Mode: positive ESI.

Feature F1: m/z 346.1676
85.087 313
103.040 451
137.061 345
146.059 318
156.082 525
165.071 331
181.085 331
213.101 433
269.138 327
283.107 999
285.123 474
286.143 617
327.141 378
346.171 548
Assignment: Fragments with one fitting formula: 156.082 C11H10N+, 103.040 C4H7O3+. tR 2.8 min.

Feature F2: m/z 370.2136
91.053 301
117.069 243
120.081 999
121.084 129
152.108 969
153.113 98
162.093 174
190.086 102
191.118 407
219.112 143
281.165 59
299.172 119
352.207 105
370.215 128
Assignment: Fragments with one fitting formula: 152.108 C9H14NO+, 120.081 C8H10N+. Commonly read as 120.081 (phenylalanine immonium), though other structures fit. tR 2.8 min.

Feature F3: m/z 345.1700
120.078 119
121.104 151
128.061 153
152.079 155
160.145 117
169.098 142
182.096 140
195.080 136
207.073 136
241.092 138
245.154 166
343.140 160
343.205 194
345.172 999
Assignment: Ion formula probably C20H25O5+. tR 2.8 min.

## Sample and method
Source: Homo sapiens
Acquired on: maXis
Material: feces (swab extract)
Extract: 90% ethanol
Title: AMG 500 09202016
Tags: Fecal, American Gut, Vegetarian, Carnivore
